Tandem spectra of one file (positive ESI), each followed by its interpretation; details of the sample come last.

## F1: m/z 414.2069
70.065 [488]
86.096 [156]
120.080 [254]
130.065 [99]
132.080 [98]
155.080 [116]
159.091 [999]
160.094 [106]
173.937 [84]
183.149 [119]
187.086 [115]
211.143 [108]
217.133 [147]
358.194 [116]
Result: Fragments with one fitting formula: 159.091 C10H11N2+, 132.080 C9H10N+, 130.065 C9H8N+, 120.080 C8H10N+, 86.096 C5H12N+, 70.065 C4H8N+. Often a marker: 159.091 (tryptophan immonium), 120.080 (phenylalanine immonium), 86.096 (leucine or isoleucine immonium); isomers are possible. Retention 7.6 min.

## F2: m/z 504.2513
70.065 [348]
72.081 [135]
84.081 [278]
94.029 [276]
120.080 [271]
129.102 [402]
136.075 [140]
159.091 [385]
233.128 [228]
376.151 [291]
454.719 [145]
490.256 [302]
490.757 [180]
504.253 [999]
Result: Fragments with one fitting formula: 159.091 C10H11N2+, 129.102 C6H13N2O+, 120.080 C8H10N+, 94.029 C5H4NO+, 84.081 C5H10N+, 72.081 C4H10N+, 70.065 C4H8N+. Often a marker: 159.091 (tryptophan immonium), 120.080 (phenylalanine immonium), 84.081 (lysine or pipecolate immonium); isomers are possible. Retention 6.7 min.

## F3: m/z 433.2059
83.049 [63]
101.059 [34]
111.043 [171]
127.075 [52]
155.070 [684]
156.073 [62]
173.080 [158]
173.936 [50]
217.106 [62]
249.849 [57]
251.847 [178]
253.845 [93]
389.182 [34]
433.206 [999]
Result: [M+H]+ of C20H32O10; best candidate, uncertain: 1,4,7,14,17,20-hexaoxacyclohexacosane-8,13,21,26-tetrone, O=C1CCCCC(=O)OCCOCCOC(=O)CCCCC(=O)OCCOCCO1. Class: Carboxylic acids and derivatives. Confidence 0.63. Retention 7.0 min.
Assigned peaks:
  83.049 C5H7O+
  101.059 C5H9O2+
  111.043 C6H7O2+
  127.075 C7H11O2+
  155.070 C8H11O3+
  173.080 C8H13O4+
  217.106 C10H17O5+
  433.206 precursor
Structure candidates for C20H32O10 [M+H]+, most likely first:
  1,4,7,14,17,20-hexaoxacyclohexacosane-8,13,21,26-tetrone, O=C1CCCCC(=O)OCCOCCOC(=O)CCCCC(=O)OCCOCCO1: 0.63
  something else: 0.37

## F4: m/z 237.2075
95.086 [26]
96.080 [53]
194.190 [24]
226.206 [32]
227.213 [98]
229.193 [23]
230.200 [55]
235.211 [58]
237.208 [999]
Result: Fragments with one fitting formula: 96.080 C6H10N+. Retention 6.6 min.

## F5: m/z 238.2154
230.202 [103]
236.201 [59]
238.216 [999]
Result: The ion is C15H28NO+. This scan alone may not settle the call. Retention 7.0 min.

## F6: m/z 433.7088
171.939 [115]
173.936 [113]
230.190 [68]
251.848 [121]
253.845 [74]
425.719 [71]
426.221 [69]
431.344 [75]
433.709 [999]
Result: Reads as inorganic or metal-containing ion. Confidence 0.80. Retention 7.5 min.

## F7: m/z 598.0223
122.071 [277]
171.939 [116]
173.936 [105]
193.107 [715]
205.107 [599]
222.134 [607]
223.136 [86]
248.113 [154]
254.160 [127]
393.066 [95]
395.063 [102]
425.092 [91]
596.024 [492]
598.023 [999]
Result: Fragments with one fitting formula: 122.071 C6H8N3+. Retention 6.7 min.

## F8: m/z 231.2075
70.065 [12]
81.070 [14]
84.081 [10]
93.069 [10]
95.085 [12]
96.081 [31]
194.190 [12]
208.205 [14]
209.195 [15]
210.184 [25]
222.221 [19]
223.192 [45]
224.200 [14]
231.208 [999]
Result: Fragments with one fitting formula: 95.085 C7H11+, 84.081 C5H10N+, 81.070 C6H9+, 70.065 C4H8N+. Often a marker: 84.081 (lysine or pipecolate immonium), 70.065 (proline immonium); isomers are possible. Retention 6.8 min.

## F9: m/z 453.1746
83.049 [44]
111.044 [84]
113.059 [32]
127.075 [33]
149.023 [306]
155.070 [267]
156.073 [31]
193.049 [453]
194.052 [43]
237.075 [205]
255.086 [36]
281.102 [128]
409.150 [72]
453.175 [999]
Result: Tentatively O=C1CCCCC(=O)OCCOCCOC(=O)c2cccc(c2)C(=O)OCCOCCO1 or a related isomer (C22H28O10, [M+H]+). Confidence 0.51. Retention 7.6 min.
Assigned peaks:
  83.049 C5H7O+
  111.044 C6H7O2+
  113.059 C6H9O2+
  127.075 C7H11O2+
  149.023 C8H5O3+
  155.070 C8H11O3+
  193.049 C10H9O4+
  237.075 C12H13O5+
  255.086 C12H15O6+ (C10H14O4 lost)
  281.102 C14H17O6+ (C8H12O4 lost)
  409.150 C20H25O9+ (C2H4O lost)
  453.175 precursor
Structure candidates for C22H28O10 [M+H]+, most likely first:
  O=C1CCCCC(=O)OCCOCCOC(=O)c2ccccc2C(=O)OCCOCCO1: 0.30
  O=C1CCCCC(=O)OCCOCCOC(=O)c2cccc(c2)C(=O)OCCOCCO1: 0.23
  O=C1CCCCC(=O)OCCOCCOC(=O)c2ccc(cc2)C(=O)OCCOCCO1 (in silico): 0.03
  something else: 0.44

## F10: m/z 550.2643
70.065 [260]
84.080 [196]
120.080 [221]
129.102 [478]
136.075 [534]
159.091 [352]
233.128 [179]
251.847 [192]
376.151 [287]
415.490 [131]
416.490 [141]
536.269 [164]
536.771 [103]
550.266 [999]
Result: Fragments with one fitting formula: 159.091 C10H11N2+, 84.080 C5H10N+, 70.065 C4H8N+. Often a marker: 159.091 (tryptophan immonium), 84.080 (lysine or pipecolate immonium), 70.065 (proline immonium); isomers are possible. Retention 6.7 min.

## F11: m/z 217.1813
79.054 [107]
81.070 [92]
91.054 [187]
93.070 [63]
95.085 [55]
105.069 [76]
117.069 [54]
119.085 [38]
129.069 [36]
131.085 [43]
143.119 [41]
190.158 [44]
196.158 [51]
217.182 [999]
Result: Not annotated. Retention 7.4 min.

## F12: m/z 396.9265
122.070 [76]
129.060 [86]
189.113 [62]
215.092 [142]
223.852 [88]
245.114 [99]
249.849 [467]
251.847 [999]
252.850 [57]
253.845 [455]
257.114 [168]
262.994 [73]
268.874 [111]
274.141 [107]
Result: Reads as inorganic or metal-containing ion. This scan alone may not settle the call. Confidence 0.78. Retention 6.8 min.

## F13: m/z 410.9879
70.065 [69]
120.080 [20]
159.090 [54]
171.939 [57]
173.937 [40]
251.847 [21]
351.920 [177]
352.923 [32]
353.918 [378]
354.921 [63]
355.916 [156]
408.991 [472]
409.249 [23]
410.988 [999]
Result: Reads as inorganic or metal-containing ion. Confidence 0.80. Retention 7.6 min.

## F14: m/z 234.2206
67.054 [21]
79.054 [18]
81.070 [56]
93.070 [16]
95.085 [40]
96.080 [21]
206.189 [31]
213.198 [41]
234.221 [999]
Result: C16H28N+; most likely C16H27N as [M+H]+. No structure assigned. Confidence 0.78. Retention 7.2 min.
Assigned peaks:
  67.054 C5H7+ (C11H21N lost)
  79.054 C6H7+ (C10H21N lost)
  81.070 C6H9+ (C10H19N lost)
  93.070 C7H9+ (C9H19N lost)
  95.085 C7H11+ (C9H17N lost)
  96.080 C6H10N+ (C10H18 lost)
  206.189 C14H24N+ (C2H4 lost)
  234.221 precursor

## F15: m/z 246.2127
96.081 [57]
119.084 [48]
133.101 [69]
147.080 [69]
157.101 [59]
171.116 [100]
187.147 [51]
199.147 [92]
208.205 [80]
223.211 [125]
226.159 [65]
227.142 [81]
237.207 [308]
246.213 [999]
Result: Unassigned. Retention 7.0 min.

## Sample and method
Organism or sample type: Stylissa (sponge)
Study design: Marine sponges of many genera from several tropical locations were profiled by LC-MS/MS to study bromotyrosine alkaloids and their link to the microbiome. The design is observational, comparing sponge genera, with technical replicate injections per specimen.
Extract: dichloromethane-methanol (1:1)
Material: frozen sponge tissue
Method: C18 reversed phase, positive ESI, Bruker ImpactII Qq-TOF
Setting: Guam
Study: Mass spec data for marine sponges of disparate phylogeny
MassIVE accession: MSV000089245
